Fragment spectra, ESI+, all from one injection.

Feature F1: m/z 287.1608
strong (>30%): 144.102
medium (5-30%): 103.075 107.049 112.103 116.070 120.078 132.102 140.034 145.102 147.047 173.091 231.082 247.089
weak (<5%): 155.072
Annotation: Ion C13H23N2O5+, likely [M+H]+ of C13H22N2O5; structure open. Class: Carboxylic acids and derivatives. This scan alone may not settle the call. Confidence 0.79. Eluted at 1.1 min.

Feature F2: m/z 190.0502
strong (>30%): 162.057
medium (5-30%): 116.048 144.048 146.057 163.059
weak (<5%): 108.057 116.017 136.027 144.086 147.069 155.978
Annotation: Tentatively Kynurenic acid, O=C(O)c1cc(=O)c2ccccc2[nH]1 (C10H7NO3, [M+H]+). This scan alone may not settle the call. Confidence 0.60. Eluted at 1.2 min.
Candidates for C10H7NO3 [M+H]+, with the chance of each: Kynurenic acid, O=C(O)c1cc(=O)c2ccccc2[nH]1, p=0.60; 8-hydroxy-2-quinolinecarboxylic acid, O=C(O)c1ccc2cccc(O)c2n1, p=0.04; not listed, p=0.36

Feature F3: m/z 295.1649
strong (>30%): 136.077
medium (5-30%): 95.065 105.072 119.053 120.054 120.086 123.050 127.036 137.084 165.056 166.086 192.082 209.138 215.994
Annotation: Composition C15H23N2O4+; not identified further. This scan alone may not settle the call. Much of the strong signal is not assigned to this ion. Eluted at 1.3 min.

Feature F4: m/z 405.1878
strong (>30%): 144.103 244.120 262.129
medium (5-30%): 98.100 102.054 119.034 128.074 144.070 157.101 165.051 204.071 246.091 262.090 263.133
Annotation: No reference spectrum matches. Formula: undetermined. By mass alone: 157.101 C12H13+, 102.054 C4H8NO2+. Eluted at 1.3 min.

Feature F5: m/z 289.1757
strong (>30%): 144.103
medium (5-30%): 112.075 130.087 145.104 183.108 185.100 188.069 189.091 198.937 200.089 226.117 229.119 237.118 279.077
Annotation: Ion C13H25N2O5+, likely [M+H]+ of C13H24N2O5; structure open. Confidence 0.70. Eluted at 1.4 min.

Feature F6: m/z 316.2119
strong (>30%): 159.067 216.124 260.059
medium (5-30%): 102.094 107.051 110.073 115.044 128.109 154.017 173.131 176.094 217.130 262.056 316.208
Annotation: Tentative composition C16H30NO5+. This scan alone may not settle the call. Eluted at 1.5 min.

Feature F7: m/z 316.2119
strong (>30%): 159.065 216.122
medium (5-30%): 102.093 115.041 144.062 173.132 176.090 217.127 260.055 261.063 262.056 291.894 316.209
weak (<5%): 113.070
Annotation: Tentative composition C16H30NO5+. This scan alone may not settle the call. Eluted at 1.5 min.

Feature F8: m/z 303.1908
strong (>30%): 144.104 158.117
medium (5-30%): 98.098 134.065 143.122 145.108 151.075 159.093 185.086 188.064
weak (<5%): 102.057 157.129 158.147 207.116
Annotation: Composition C14H27N2O5+; not identified further. This scan alone may not settle the call. Much of the strong signal is not assigned to this ion. Eluted at 2.2 min.

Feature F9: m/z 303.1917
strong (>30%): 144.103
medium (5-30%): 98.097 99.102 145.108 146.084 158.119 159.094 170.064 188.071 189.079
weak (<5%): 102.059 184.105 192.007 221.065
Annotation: Ion C14H27N2O5+, likely [M+H]+ of C14H26N2O5; structure open. This scan alone may not settle the call. Confidence 0.77. Eluted at 2.2 min.

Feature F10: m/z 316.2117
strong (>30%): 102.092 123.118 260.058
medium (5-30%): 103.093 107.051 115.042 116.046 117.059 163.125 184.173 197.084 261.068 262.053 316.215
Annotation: Composition C16H30NO5+; not identified further. This scan alone may not settle the call. Confidence 0.90. Eluted at 2.2 min.

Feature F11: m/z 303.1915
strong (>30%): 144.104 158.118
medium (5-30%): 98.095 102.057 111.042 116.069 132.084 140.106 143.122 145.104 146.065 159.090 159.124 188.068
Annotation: Composition C14H27N2O5+; not identified further. This scan alone may not settle the call. Eluted at 2.2 min.

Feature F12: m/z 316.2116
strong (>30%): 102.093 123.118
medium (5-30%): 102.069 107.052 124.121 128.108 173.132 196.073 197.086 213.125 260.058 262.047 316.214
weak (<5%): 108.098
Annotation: Ion C16H30NO5+, likely [M+H]+ of C16H29NO5; structure open. This scan alone may not settle the call. Confidence 0.85. Eluted at 2.2 min.
Candidates for C16H29NO5 [M+H]+, with the chance of each: COC(=O)CCC(=O)OCCN1C(C)(C)CC(O)CC1(C)C, p=0.09; CC1(C)CC(OC(=O)CCCC(=O)O)CC(C)(C)N1CCO (in silico), p=0.03; not listed, p=0.88

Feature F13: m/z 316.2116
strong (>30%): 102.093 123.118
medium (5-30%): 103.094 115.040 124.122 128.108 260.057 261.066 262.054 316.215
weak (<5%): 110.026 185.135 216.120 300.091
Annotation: Composition C16H30NO5+; not identified further. This scan alone may not settle the call. Much of the strong signal is not assigned to this ion. Eluted at 2.2 min.

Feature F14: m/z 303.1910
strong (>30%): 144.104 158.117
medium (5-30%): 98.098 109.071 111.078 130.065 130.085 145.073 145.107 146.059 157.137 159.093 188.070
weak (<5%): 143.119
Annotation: Composition C14H27N2O5+; not identified further. This scan alone may not settle the call. Much of the strong signal is not assigned to this ion. Eluted at 2.3 min.

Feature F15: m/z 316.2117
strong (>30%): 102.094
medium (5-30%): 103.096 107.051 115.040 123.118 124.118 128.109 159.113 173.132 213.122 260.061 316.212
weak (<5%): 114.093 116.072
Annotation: Tentative composition C16H30NO5+. This scan alone may not settle the call. Much of the strong signal is not assigned to this ion. Eluted at 2.3 min.

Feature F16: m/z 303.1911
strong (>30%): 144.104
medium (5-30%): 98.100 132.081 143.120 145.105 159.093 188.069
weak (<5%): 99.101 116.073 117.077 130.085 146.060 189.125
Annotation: Main product ions: 144.104 C7H14NO2+, 132.081 C9H10N+. Ion C14H27N2O5+, likely [M+H]+ of C14H26N2O5; structure open. Confidence 0.83. Eluted at 2.4 min.

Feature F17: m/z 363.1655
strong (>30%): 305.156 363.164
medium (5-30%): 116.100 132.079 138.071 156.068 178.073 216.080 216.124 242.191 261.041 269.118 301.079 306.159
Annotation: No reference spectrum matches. Formula: undetermined. Eluted at 2.4 min.

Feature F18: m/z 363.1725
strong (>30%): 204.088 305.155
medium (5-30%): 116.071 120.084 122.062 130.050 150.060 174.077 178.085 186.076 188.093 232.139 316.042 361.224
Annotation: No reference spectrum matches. Formula: undetermined. By mass alone: 130.050 C5H8NO3+, 116.071 C5H10NO2+. Eluted at 2.5 min.

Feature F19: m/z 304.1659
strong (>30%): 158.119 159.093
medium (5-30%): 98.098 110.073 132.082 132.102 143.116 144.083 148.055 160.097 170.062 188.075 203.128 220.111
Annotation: [M+H]+ of C16H21N3O3; a weak lead is Val-trp, CC(C)C(N)C(=O)NC(Cc1c[nH]c2ccccc12)C(=O)O or something close to it. This scan alone may not settle the call. Confidence 0.68. Eluted at 2.5 min.
Candidates for C16H21N3O3 [M+H]+, with the chance of each: Val-trp, CC(C)C(N)C(=O)NC(Cc1c[nH]c2ccccc12)C(=O)O, p=0.24; tryptophylvaline, CC(C)C(NC(=O)C(N)Cc1c[nH]c2ccccc12)C(=O)O, p=0.03; 2-(2-aminopentanoylamino)-3-(1H-indol-3-yl)propanoic acid, CCCC(N)C(=O)NC(Cc1c[nH]c2ccccc12)C(=O)O, p=0.03; NCCCCC(=O)NC(Cc1c[nH]c2ccccc12)C(=O)O (in silico), p=0.03; not listed, p=0.67

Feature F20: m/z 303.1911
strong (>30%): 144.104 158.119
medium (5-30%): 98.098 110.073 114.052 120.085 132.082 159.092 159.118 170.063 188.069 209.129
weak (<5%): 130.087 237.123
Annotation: Tentative composition C14H27N2O5+. This scan alone may not settle the call. Eluted at 2.6 min.

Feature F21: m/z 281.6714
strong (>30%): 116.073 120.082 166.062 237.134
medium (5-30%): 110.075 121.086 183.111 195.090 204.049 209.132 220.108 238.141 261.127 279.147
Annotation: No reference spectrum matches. Formula: undetermined. Eluted at 2.6 min.

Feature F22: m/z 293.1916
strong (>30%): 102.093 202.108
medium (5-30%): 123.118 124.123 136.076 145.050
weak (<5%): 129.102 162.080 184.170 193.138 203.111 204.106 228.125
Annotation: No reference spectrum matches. Formula: undetermined. By mass alone: 123.118 C9H15+, 102.093 C5H12NO+. Eluted at 2.6 min.

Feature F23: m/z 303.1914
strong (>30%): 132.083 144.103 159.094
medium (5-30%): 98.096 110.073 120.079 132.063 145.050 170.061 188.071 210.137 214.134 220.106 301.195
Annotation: Tentative composition C14H27N2O5+. This scan alone may not settle the call. Much of the strong signal is not assigned to this ion. Eluted at 2.7 min.

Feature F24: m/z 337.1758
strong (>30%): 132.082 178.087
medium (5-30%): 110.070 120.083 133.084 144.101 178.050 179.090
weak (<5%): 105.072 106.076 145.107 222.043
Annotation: Ion C17H25N2O5+, likely [M+H]+ of C17H24N2O5; structure open. Class: Carboxylic acids and derivatives. This scan alone may not settle the call. Confidence 0.91. Eluted at 2.8 min.
Candidates for C17H24N2O5 [M+H]+, with the chance of each: CC(C)CC(NC(=O)C(Cc1ccccc1)NCC(=O)O)C(=O)O, p=0.31; not listed, p=0.69

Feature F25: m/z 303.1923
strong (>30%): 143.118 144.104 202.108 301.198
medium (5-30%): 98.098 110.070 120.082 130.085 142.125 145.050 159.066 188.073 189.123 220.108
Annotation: Tentative composition C14H27N2O5+. This scan alone may not settle the call. Eluted at 2.8 min.

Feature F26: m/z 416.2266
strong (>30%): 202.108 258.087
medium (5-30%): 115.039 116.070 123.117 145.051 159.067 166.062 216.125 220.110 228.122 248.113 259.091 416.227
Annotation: Composition C20H34NO8+; not identified further. This scan alone may not settle the call. Eluted at 2.9 min.

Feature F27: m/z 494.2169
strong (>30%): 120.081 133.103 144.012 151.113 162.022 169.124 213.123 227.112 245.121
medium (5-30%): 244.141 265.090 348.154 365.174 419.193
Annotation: Ion C20H36N3O9S+, likely [M+H]+ of C20H35N3O9S; structure open. This scan alone may not settle the call. Confidence 0.70. Eluted at 2.9 min.

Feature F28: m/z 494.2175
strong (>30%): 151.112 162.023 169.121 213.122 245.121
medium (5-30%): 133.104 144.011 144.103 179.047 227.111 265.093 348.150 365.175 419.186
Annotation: Ion C20H36N3O9S+, likely [M+H]+ of C20H35N3O9S; structure open. Confidence 0.72. Eluted at 2.9 min.

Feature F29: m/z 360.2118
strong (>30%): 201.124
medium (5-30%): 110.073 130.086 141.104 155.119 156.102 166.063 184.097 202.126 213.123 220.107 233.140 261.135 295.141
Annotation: Assigned ions: 201.124 C9H17N2O3+, 156.102 C8H14NO2+. Ion C16H30N3O6+, likely [M+H]+ of C16H29N3O6; structure open. Confidence 0.72. Eluted at 2.9 min.

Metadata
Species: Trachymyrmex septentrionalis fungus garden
Mass spectrometer: maXis
Method: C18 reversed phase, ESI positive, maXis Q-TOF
Material: fungus garden
Extract: dichloromethane:methanol 2:1
Title: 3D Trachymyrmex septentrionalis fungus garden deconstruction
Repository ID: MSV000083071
